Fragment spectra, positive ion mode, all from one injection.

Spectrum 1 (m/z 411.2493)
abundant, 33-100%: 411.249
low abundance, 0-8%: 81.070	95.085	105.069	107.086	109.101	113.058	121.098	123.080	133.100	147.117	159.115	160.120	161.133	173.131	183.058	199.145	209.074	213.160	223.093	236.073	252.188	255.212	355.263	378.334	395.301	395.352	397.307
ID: Tentative composition C24H36NaO4+. A better scan would help confirm this. Confidence 0.78. tR 5.8 min.

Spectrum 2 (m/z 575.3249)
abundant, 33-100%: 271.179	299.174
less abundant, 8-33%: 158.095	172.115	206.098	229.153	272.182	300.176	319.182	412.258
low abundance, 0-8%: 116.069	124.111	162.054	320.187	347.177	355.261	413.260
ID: Small ions: 124.111 C8H14N+, 116.069 C5H10NO2+. No confident formula. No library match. tR 5.9 min.

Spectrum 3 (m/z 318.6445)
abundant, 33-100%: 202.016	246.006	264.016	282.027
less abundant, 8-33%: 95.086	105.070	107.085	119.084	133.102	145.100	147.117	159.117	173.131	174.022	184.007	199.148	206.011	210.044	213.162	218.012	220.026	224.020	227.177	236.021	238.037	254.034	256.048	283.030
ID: Small ions: 107.085 C8H11+, 105.070 C8H9+, 95.086 C7H11+. No confident formula. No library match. tR 5.9 min.

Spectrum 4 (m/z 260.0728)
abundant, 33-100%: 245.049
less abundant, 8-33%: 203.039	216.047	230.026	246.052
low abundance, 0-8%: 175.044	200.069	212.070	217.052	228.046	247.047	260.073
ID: Assigned ions: 230.026 C12H8NO2S+, 216.047 C12H10NOS+. C14H14NO2S+; most likely C14H13NO2S as [M+H]+. No structure assigned. Confidence 0.88. tR 5.9 min.

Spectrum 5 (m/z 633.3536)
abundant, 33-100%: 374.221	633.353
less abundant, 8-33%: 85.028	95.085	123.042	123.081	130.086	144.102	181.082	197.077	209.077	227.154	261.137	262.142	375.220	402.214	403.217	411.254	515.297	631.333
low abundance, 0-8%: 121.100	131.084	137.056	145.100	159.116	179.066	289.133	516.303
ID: Small ions: 145.100 C11H13+, 144.102 C7H14NO2+, 95.085 C7H11+. No confident formula. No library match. tR 6.0 min.

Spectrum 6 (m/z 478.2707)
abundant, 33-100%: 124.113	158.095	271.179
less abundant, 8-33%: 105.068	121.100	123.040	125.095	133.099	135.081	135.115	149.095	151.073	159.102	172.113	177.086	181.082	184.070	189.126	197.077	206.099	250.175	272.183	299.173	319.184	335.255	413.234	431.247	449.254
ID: Small ions: 124.113 C8H14N+. No confident formula. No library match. tR 6.0 min.

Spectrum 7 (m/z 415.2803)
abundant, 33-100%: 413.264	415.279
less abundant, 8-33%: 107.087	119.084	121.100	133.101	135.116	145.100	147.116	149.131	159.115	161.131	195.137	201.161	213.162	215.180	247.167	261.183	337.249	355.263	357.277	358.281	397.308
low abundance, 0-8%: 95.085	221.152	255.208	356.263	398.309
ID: Assigned ions: 355.263 C24H35O2+, 147.116 C11H15+, 133.101 C10H13+. The ion is C24H40NaO4+. Confidence 1.00. tR 6.1 min.

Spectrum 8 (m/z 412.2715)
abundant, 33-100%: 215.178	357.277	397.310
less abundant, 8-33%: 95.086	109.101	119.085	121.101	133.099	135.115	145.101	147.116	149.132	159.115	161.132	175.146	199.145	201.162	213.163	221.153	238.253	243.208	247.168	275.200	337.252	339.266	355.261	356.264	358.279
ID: Small ions: 147.116 C11H15+, 145.101 C11H13+, 121.101 C9H13+. No confident formula. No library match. tR 6.1 min.

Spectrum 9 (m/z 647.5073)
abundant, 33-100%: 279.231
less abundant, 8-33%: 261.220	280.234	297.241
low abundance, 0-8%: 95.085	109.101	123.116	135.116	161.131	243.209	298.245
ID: Fragment formulas: 297.241 C18H33O3+, 279.231 C18H31O2+. Tentative composition C36H71O9+. Confidence 0.57. tR 6.1 min.

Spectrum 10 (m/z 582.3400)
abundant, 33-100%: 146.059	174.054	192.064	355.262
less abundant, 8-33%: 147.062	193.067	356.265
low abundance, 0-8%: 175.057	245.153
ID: Tentative composition C34H48NO7+. Another ion of the same compound would help confirm this. Confidence 0.76. tR 6.2 min.

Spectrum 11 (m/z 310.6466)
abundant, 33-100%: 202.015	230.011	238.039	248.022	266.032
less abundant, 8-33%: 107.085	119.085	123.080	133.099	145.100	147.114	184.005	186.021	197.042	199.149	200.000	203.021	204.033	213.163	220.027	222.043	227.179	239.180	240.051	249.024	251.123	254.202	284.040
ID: Small ions: 107.085 C8H11+. No confident formula. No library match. tR 6.2 min.

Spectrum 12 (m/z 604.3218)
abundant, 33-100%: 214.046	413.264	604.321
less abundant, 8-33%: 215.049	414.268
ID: Tentative composition C34H47NNaO7+. Confidence 0.64. tR 6.2 min.
Candidates for C34H47NO7 [M+Na]+, with the chance of each: CC(CCC(=O)O)C1CCC2C3C(O)CC4CC(OC(=O)CC5C(=O)Nc6ccccc65)CCC4(C)C3CC(O)C12C (in silico), p=23%; not listed, p=77%

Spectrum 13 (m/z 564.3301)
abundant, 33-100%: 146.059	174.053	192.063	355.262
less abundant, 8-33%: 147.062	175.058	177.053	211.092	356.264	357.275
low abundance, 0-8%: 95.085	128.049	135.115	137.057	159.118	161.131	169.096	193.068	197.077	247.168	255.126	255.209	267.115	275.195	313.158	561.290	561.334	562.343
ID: C34H46NO6+; most likely C34H45NO6 as [M+H]+. No structure assigned. Confidence 0.84. tR 6.2 min.
Candidates for C34H45NO6 [M+H]+, with the chance of each: CC(CCC(=O)O)C1CCC2C3C(=O)CC4CC(OC(=O)CC5C(=O)Nc6ccccc65)CCC4(C)C3CCC12C (in silico), p=19%; not listed, p=81%

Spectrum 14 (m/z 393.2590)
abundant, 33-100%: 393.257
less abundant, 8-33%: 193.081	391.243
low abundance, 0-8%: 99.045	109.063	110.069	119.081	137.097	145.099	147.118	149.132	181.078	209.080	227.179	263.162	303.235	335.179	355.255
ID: Tentative composition C21H38NaO5+. A better scan would help confirm this. Confidence 0.77. tR 6.2 min.

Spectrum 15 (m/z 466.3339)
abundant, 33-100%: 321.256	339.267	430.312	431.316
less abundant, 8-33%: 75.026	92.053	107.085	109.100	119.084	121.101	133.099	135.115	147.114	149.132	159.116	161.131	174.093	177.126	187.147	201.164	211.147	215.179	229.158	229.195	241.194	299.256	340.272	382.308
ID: Mass differences fit 2 H2O to 430.312. Main product ions: 430.312 C27H44NOS+, 339.267 C24H35O+, 321.256 C24H33+. [M+H]+ of C27H47NO3S; best candidate, uncertain: CSCCNC(=O)CCC(C)C1CCC2C3CCC4CC(O)CCC4(C)C3CC(O)C12C. Confidence 0.55. tR 6.3 min.
Candidates for C27H47NO3S [M+H]+, with the chance of each: CSCCNC(=O)CCC(C)C1CCC2C3CCC4CC(O)CCC4(C)C3CC(O)C12C, p=55%; CSCCNC(=O)CCC(C)C1CCC2C3C(O)CC4CC(O)CCC4(C)C3CCC12C, p=6%; not listed, p=39%

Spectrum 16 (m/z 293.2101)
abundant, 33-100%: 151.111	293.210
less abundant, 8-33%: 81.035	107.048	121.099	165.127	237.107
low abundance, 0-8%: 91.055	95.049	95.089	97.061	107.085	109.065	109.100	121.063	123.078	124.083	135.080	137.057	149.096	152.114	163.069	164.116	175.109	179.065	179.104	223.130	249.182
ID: Tentative composition C18H29O3+. Confidence 0.86. tR 6.3 min.

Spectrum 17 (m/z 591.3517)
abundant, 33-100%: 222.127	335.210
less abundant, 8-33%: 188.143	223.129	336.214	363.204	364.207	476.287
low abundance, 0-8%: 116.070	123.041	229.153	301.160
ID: Fragment formulas: 335.210 C22H27N2O+, 222.127 C16H16N+, 188.143 C13H18N+. Tentative composition C34H47N4O5+. Confidence 0.63. tR 6.4 min.

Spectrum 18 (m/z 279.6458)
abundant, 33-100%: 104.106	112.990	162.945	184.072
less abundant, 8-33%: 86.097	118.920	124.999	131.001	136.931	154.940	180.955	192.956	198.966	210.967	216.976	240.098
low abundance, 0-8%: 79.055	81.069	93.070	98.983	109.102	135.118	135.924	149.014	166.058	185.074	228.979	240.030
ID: No confident formula. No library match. tR 6.4 min.

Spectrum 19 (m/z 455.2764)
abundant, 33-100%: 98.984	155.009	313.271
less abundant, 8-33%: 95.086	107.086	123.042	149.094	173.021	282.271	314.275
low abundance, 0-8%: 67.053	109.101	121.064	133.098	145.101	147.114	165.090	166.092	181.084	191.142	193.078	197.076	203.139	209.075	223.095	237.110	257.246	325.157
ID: C21H44O8P+; most likely C21H43O8P as [M+H]+. No structure assigned. A better scan would help confirm this. Confidence 0.91. tR 6.5 min.
Candidates for C21H43O8P [M+H]+, with the chance of each: CCCCCCCCCCCCCCCC(=O)OCC(O)COP(=O)(O)OCCO (in silico), p=16%; CCCCCCCCCCCCCC(=O)OCC(O)COP(=O)(O)OCC(O)CC, p=6%; CCCCCCCCCCCCCCCC(=O)OCC(COP(=O)(O)O)OCCO, p=4%; not listed, p=74%

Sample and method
Organism or sample type: Mus musculus
Instrument: maXis
Preparation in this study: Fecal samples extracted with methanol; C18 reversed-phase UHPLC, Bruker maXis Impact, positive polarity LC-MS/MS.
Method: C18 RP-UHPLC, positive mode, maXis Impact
Material: feces
Extract: methanol
Study: SEED Mouse Fecal
